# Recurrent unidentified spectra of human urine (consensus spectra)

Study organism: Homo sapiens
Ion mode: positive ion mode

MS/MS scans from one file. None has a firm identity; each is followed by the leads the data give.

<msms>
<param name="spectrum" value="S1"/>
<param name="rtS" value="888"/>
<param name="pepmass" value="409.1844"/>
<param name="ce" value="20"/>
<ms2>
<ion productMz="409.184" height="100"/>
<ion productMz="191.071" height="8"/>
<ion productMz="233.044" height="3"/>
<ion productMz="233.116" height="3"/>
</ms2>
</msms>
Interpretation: [M+K]+ of C16H34O9, probably Octaethylene glycol, OCCOCCOCCOCCOCCOCCOCCOCCO. Another ion of the same compound would help confirm this.
Fragment ions: 191.071 C11H11O3+; 409.184 C16H34KO9+ (precursor)

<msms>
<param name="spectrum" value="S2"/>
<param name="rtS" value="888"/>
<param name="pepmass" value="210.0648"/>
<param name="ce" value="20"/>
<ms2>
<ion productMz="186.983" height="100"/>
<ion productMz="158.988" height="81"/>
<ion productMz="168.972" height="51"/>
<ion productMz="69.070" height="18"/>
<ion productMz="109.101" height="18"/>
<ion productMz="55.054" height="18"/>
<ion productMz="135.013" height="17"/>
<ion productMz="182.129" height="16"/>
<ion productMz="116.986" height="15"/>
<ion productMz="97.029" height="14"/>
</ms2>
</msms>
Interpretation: Fragments with one fitting formula: 55.054 C4H7+.

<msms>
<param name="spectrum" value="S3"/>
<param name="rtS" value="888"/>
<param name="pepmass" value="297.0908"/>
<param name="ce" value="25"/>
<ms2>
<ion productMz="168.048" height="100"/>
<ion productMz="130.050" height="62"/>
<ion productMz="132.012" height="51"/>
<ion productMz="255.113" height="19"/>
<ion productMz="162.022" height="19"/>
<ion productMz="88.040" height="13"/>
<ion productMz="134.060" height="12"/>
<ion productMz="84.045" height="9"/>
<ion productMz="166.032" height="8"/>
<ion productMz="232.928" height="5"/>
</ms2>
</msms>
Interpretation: The ion is C13H17N2O4S+. A better scan would help confirm this.
Fragment ions: 84.045 C4H6NO+; 88.040 C3H6NO2+; 130.050 C5H8NO3+ loss of C8H9NOS; 132.012 C4H6NO2S+ loss of C9H11NO2; 134.060 C8H8NO+ loss of C5H9NO3S; 162.022 C5H8NO3S+ loss of C8H9NO; 166.032 C8H8NOS+ loss of C5H9NO3; 168.048 C8H10NOS+ loss of C5H7NO3

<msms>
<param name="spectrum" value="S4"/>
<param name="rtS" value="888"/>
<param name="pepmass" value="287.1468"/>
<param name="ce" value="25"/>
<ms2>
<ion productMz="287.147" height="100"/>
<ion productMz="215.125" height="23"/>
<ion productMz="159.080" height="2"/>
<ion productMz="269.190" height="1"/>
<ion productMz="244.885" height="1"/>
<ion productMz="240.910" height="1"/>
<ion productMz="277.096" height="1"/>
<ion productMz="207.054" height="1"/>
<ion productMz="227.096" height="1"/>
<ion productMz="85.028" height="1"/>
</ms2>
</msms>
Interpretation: C12H24NaO6+; most likely C12H24O6 as [M+Na]+. No structure assigned.
Fragment ions: 159.080 C11H11O+ loss of CH13NaO5; 215.125 C9H20NaO4+ loss of C3H4O2; 287.147 C12H24NaO6+ (precursor)

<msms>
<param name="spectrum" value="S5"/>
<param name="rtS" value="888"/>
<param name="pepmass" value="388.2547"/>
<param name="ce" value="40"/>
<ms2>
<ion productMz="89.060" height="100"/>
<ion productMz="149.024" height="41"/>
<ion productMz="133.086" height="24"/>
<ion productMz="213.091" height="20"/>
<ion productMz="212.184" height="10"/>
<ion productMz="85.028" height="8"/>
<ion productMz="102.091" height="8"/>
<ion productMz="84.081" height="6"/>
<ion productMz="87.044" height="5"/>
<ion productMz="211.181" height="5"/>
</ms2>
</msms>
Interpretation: [M+NH4]+ of C16H34O9, probably Octaethylene glycol, OCCOCCOCCOCCOCCOCCOCCOCCO.
Fragment ions: 85.028 C4H5O2+; 87.044 C4H7O2+; 89.060 C4H9O2+; 133.086 C6H13O3+; 149.024 C8H5O3+
Ranked candidates for C16H34O9 [M+NH4]+: Octaethylene glycol, OCCOCCOCCOCCOCCOCCOCCOCCO 87%; other 13%

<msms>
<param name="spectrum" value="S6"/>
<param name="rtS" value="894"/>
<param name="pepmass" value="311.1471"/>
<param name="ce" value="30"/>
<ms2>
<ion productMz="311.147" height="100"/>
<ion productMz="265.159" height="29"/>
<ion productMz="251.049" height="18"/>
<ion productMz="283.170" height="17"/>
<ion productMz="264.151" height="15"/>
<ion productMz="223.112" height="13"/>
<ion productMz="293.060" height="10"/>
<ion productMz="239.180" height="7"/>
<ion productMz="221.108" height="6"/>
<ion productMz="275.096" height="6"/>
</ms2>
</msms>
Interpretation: Ion formula probably C14H24NaO6+. A better scan would help confirm this.

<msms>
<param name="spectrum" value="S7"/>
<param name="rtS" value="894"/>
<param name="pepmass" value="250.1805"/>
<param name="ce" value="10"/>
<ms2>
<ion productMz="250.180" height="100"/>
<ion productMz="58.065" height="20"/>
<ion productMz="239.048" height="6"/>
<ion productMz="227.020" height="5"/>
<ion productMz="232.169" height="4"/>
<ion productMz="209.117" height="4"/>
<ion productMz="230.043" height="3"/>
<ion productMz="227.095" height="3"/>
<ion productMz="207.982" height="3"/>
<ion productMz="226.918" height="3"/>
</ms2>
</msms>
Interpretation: [M+H]+ of C15H23NO2; best candidate, uncertain: N,O-Desmethyltramadol, CN(C)CC1CCCCC1(O)c1cccc(O)c1.

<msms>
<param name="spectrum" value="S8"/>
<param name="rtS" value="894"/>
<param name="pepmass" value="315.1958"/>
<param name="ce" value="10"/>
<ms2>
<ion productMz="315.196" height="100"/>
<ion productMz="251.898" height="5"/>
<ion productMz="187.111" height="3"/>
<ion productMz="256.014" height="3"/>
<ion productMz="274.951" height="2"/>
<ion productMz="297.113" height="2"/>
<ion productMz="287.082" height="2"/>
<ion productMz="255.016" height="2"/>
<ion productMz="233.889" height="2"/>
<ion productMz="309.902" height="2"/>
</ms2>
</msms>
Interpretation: C20H27O3+; most likely C20H26O3 as [M+H]+. No structure assigned.

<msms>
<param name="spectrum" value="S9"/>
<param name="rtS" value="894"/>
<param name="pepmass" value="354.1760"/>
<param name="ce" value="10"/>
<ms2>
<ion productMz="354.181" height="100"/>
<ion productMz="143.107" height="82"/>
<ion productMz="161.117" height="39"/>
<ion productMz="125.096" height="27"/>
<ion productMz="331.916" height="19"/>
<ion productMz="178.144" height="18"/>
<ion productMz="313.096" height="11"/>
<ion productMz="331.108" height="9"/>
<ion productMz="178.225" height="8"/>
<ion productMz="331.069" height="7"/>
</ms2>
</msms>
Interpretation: Candidate ion formulas, none certain: C14H28NO9+, score 0.30. Neutral losses: C6H8O6 to 178.144. Fragments with one fitting formula: 161.117 C8H17O3+, 143.107 C8H15O2+, 125.096 C8H13O+.

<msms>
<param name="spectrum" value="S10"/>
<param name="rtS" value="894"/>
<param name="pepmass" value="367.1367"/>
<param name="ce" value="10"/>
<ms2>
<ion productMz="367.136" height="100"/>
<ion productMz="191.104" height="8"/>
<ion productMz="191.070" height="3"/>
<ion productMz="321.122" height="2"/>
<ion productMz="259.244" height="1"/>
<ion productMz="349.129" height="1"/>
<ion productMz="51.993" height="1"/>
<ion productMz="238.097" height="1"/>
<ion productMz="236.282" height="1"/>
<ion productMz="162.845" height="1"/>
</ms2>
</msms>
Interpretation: Ion formula probably C16H24NaO8+.

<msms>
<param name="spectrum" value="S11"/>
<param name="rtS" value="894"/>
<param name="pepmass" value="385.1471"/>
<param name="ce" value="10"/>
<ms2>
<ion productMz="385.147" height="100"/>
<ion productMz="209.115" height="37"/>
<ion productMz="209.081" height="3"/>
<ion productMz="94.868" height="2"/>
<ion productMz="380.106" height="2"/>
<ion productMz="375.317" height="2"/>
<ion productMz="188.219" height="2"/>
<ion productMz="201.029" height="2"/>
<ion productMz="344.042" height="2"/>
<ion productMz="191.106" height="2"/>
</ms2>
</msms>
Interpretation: C16H26NaO9+; most likely C16H26O9 as [M+Na]+. No structure assigned. Another ion of the same compound would help confirm this.
Fragment ions: 191.106 C12H15O2+ loss of C4H11NaO7; 209.081 C11H13O4+ loss of C5H13NaO5; 209.115 C10H18NaO3+ loss of C6H8O6; 385.147 C16H26NaO9+ (precursor)

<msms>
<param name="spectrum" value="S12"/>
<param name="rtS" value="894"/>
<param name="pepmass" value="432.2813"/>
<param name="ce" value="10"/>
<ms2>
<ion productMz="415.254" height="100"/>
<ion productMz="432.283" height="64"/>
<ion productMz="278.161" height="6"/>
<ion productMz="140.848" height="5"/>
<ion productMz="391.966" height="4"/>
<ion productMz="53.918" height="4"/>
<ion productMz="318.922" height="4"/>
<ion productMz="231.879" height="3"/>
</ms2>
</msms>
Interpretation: [M+NH4]+ of C18H38O10, probably Nonaethylene glycol, OCCOCCOCCOCCOCCOCCOCCOCCOCCO. Class: Organooxygen compounds. A better scan would help confirm this.
Fragment ions: 415.254 C18H39O10+ loss of NH3; 432.283 C18H42NO10+ (precursor)
Ranked candidates for C18H38O10 [M+NH4]+: Nonaethylene glycol, OCCOCCOCCOCCOCCOCCOCCOCCOCCO 71%; other 29%

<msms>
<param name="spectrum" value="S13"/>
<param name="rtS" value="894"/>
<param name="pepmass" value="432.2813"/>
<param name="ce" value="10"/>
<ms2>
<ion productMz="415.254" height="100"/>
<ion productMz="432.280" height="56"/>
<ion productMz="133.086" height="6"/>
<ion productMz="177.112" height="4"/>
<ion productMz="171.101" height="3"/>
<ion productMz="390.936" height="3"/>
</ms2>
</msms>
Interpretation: [M+NH4]+ of C18H38O10, probably Nonaethylene glycol, OCCOCCOCCOCCOCCOCCOCCOCCOCCO. Class: Organooxygen compounds. A better scan would help confirm this.
Fragment ions: 133.086 C6H13O3+; 415.254 C18H39O10+ loss of NH3; 432.280 C18H42NO10+ (precursor)
Ranked candidates for C18H38O10 [M+NH4]+: Nonaethylene glycol, OCCOCCOCCOCCOCCOCCOCCOCCOCCO 71%; other 29%

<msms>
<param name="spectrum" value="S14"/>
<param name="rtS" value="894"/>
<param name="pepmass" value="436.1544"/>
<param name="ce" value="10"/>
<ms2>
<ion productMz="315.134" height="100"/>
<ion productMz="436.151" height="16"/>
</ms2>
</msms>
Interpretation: Candidate ion formulas, none certain: C20H26N3O6S+, score 0.53. Top candidate: [M+H]+ of C20H25N3O6S.

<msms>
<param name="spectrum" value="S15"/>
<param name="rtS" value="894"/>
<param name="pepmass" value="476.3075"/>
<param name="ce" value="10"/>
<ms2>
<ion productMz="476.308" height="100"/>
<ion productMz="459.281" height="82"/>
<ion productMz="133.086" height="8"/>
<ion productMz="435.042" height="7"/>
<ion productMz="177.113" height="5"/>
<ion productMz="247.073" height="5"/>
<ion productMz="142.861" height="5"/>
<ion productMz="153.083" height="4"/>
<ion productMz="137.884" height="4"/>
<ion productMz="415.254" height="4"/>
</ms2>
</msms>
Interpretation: [M+NH4]+ of C20H42O11, probably decaethylene glycol, OCCOCCOCCOCCOCCOCCOCCOCCOCCOCCO. A better scan would help confirm this.
Fragment ions: 133.086 C6H13O3+; 177.113 C8H17O4+; 415.254 C18H39O10+ loss of C2H7NO; 459.281 C20H43O11+ loss of NH3; 476.308 C20H46NO11+ (precursor)
Ranked candidates for C20H42O11 [M+NH4]+: decaethylene glycol, OCCOCCOCCOCCOCCOCCOCCOCCOCCOCCO 78%; COC(COCCOCCOCCOCCOCCOCCOCCOCCO)OC 4%; other 18%

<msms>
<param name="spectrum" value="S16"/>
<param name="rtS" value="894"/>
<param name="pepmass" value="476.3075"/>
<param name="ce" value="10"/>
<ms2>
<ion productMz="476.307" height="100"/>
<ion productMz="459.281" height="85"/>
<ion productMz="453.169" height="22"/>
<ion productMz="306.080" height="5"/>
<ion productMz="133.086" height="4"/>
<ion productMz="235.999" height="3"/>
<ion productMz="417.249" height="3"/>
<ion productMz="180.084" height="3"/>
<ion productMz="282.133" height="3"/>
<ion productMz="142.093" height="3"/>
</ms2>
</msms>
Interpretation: [M+NH4]+ of C20H42O11, probably decaethylene glycol, OCCOCCOCCOCCOCCOCCOCCOCCOCCOCCO. Class: Organooxygen compounds. A better scan would help confirm this.
Fragment ions: 133.086 C6H13O3+; 459.281 C20H43O11+ loss of NH3; 476.307 C20H46NO11+ (precursor)
Ranked candidates for C20H42O11 [M+NH4]+: decaethylene glycol, OCCOCCOCCOCCOCCOCCOCCOCCOCCOCCO 78%; COC(COCCOCCOCCOCCOCCOCCOCCOCCO)OC 4%; other 18%

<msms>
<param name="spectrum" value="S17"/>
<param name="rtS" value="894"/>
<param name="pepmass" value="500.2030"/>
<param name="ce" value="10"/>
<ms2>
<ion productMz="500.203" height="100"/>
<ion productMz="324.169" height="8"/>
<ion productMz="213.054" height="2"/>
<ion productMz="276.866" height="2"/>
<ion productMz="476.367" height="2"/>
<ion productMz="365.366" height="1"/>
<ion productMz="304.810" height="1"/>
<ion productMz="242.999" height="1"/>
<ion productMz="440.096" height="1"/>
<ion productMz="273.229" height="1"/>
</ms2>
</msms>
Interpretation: The ion is C25H30N3O8+. A better scan would help confirm this.

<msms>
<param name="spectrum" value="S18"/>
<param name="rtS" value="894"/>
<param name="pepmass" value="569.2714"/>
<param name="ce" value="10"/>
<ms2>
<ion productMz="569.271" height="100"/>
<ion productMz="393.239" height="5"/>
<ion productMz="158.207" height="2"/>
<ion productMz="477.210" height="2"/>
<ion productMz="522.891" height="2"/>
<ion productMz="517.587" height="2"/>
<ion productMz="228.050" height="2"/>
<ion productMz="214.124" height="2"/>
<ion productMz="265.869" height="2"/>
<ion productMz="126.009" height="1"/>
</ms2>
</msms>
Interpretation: Ion formula probably C27H41N2O11+. A better scan would help confirm this.

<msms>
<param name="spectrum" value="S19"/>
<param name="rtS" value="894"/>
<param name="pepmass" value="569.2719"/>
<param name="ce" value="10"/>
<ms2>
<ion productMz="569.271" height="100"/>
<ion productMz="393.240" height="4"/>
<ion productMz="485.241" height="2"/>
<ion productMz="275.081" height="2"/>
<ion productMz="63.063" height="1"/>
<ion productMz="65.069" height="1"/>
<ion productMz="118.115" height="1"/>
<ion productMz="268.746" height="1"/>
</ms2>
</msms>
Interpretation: Ion formula probably C27H41N2O11+. A better scan would help confirm this.

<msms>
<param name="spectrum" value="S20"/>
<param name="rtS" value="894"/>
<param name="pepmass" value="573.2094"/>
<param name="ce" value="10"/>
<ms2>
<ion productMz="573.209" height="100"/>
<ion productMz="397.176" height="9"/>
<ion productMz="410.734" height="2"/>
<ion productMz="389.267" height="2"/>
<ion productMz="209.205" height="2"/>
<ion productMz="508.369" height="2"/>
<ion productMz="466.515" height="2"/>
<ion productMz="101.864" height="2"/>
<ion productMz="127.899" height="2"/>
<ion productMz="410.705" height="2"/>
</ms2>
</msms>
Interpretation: The ion is C28H33N2O11+. A better scan would help confirm this.

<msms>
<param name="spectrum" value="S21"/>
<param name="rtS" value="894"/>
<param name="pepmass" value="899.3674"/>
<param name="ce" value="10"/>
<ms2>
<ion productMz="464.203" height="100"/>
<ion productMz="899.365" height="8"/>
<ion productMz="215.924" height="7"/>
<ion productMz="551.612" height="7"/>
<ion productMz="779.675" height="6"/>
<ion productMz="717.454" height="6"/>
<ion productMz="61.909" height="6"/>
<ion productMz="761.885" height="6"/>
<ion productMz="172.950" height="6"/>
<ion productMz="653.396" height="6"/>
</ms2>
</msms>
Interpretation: Ion formula probably C42H55N6O16+. A better scan would help confirm this.

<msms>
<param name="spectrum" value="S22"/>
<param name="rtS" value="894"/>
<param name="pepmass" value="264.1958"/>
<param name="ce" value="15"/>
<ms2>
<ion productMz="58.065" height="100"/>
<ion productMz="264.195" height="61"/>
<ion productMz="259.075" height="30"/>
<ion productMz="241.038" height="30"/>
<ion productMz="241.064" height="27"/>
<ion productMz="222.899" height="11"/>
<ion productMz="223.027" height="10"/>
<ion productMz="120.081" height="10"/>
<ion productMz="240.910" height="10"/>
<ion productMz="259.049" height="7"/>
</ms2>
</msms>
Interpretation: [M+H]+ of C16H25NO2; best candidate, uncertain: Tramadol, COc1cccc(C2(O)CCCCC2CN(C)C)c1.

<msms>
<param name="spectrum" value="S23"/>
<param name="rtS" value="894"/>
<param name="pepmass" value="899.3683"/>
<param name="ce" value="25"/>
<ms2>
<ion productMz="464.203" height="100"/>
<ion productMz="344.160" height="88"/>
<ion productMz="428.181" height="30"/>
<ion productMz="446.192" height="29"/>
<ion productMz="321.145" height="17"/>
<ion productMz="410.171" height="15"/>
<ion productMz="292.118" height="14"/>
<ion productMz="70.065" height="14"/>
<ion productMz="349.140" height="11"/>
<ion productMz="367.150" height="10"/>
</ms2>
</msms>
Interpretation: Ion formula probably C42H55N6O16+.
Fragment ions: 70.065 C4H8N+; 292.118 C15H18NO5+; 321.145 C16H21N2O5+; 344.160 C18H22N3O4+; 349.140 C17H21N2O6+; 367.150 C17H23N2O7+; 410.171 C22H24N3O5+

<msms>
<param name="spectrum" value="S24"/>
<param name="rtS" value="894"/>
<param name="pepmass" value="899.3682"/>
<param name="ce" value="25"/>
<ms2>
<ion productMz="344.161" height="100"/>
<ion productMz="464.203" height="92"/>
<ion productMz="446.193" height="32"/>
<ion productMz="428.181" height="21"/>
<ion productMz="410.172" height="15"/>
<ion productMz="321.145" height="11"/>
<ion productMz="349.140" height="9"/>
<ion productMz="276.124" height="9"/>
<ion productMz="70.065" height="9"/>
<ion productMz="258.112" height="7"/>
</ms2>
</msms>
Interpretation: Ion formula probably C42H55N6O16+.
Fragment ions: 70.065 C4H8N+; 258.112 C15H16NO3+; 276.124 C15H18NO4+; 321.145 C16H21N2O5+; 344.161 C18H22N3O4+; 349.140 C17H21N2O6+; 410.172 C22H24N3O5+; 446.193 C22H28N3O7+

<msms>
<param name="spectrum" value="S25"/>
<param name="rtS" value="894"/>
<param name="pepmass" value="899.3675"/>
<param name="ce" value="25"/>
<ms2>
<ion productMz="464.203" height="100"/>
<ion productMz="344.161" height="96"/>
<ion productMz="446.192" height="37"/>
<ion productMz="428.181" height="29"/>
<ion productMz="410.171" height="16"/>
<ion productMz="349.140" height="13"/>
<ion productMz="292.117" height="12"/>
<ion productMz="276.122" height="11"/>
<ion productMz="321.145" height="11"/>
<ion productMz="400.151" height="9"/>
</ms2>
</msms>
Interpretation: Ion formula probably C42H55N6O16+.
Fragment ions: 276.122 C13H16N4O3+•; 321.145 C16H21N2O5+; 344.161 C18H22N3O4+; 349.140 C17H21N2O6+; 400.151 C20H22N3O6+; 410.171 C22H24N3O5+

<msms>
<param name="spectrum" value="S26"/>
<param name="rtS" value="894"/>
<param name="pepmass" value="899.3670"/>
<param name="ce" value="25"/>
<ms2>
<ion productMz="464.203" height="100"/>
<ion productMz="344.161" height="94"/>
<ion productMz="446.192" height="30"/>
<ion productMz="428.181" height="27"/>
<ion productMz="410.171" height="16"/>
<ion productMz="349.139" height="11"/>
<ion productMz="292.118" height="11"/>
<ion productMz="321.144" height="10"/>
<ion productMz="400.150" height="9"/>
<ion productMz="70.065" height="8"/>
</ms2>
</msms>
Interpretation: Ion formula probably C42H55N6O16+.
Fragment ions: 70.065 C4H8N+; 292.118 C15H18NO5+; 321.144 C16H21N2O5+; 344.161 C18H22N3O4+; 349.139 C17H21N2O6+; 400.150 C20H22N3O6+; 410.171 C22H24N3O5+; 428.181 C22H26N3O6+

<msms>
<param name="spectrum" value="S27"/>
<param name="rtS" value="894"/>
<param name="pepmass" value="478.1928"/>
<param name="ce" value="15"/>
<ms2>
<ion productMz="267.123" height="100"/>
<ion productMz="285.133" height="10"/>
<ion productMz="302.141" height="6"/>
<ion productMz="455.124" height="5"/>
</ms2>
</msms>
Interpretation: C20H32NO12+; most likely C20H28O12 as [M+NH4]+. No structure assigned. A better scan would help confirm this.
Fragment ions: 267.123 C14H19O5+; 285.133 C14H21O6+ loss of C6H11NO6

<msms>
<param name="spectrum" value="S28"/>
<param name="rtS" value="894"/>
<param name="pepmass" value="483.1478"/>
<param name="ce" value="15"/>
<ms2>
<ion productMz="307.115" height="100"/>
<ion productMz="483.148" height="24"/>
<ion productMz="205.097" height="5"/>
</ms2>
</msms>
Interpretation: Ion formula probably C20H28NaO12+.
Fragment ions: 307.115 C14H20NaO6+ loss of C6H8O6; 483.148 C20H28NaO12+ (precursor)

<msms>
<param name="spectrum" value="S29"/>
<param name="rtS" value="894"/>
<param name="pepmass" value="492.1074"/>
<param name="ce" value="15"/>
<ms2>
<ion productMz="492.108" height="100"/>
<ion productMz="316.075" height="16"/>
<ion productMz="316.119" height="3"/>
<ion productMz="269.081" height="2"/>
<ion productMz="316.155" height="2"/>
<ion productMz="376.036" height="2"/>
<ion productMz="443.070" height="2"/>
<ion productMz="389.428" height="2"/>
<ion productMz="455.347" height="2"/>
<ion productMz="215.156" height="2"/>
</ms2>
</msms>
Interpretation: Candidate ion formulas, none certain: C21H22N3O9S+, score 0.08. Neutral losses: C6H8O6 to 316.075.

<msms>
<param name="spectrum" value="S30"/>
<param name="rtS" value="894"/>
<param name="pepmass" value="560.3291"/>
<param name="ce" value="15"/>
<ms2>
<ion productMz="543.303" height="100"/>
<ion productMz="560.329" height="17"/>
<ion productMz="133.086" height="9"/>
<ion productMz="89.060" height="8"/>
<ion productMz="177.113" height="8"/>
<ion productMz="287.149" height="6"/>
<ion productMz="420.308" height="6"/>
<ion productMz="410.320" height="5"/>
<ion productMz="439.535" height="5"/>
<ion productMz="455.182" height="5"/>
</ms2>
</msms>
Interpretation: Ion formula probably C24H50NO13+.
Fragment ions: 89.060 C4H9O2+; 133.086 C6H13O3+; 177.113 C8H17O4+; 287.149 C14H23O6+; 543.303 C24H47O13+ loss of NH3; 560.329 C24H50NO13+ (precursor)
